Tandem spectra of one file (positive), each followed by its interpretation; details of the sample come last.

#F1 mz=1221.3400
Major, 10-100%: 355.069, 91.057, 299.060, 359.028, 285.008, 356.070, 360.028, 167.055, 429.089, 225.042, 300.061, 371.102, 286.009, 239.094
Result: Likely siloxane background ion. Retention 11.2 min.

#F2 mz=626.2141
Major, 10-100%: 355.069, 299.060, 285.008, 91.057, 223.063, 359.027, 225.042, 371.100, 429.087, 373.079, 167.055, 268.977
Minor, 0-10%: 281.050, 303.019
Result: Likely siloxane background ion. Retention 11.1 min.

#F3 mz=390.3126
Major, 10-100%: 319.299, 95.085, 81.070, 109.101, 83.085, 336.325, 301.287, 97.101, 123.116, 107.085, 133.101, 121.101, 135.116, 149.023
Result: Fragments with one fitting formula: 135.116 C10H15+, 123.116 C9H15+, 109.101 C8H13+, 107.085 C8H11+, 97.101 C7H13+, 95.085 C7H11+, 83.085 C6H11+, 81.070 C6H9+. Retention 11.1 min.

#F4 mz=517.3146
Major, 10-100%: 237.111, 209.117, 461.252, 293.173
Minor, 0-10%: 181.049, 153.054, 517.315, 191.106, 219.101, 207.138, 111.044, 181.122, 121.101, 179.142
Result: Ion C30H45O7+, likely [M+H]+ of C30H44O7; structure open. Retention 11.0 min.
Fragment ions: m/z 153.054 C8H9O3+; m/z 181.049 C9H9O4+; m/z 191.106 C12H15O2+; m/z 209.117 C12H17O3+; m/z 237.111 C13H17O4+; m/z 293.173 C17H25O4+; m/z 461.252 C26H37O7+; m/z 517.315 precursor

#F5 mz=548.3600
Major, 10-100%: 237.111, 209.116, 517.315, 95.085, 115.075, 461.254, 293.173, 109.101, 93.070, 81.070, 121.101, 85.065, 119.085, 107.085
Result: Fragments with one fitting formula: 119.085 C9H11+, 115.075 C6H11O2+, 109.101 C8H13+, 107.085 C8H11+, 95.085 C7H11+, 93.070 C7H9+, 85.065 C5H9O+, 81.070 C6H9+. Retention 11.1 min.

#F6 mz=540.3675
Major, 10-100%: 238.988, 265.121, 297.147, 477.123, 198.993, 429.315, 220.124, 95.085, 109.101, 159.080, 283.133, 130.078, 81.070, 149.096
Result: Fragments with one fitting formula: 149.096 C10H13O+, 109.101 C8H13+, 95.085 C7H11+, 81.070 C6H9+. Retention 11.1 min.

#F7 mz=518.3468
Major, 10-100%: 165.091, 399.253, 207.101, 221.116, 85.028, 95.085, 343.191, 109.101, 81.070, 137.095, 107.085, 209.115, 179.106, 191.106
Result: Ion formula probably C30H48NO6+. Retention 11.1 min.
Fragment ions: m/z 81.070 C6H9+; m/z 85.028 C4H5O2+; m/z 95.085 C7H11+; m/z 107.085 C8H11+; m/z 109.101 C8H13+; m/z 137.095 C9H13O+; m/z 165.091 C10H13O2+; m/z 179.106 C11H15O2+; m/z 191.106 C12H15O2+; m/z 207.101 C12H15O3+; m/z 221.116 C13H17O3+; m/z 399.253 C25H35O4+

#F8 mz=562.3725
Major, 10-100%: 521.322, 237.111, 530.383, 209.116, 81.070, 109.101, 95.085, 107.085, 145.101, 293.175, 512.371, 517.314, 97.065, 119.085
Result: Ion formula probably C32H52NO7+. Retention 11.1 min.
Fragment ions: m/z 81.070 C6H9+; m/z 95.085 C7H11+; m/z 97.065 C6H9O+; m/z 107.085 C8H11+; m/z 109.101 C8H13+; m/z 119.085 C9H11+; m/z 209.116 C12H17O3+; m/z 237.111 C13H17O4+; m/z 293.175 C17H25O4+; m/z 517.314 C30H45O7+
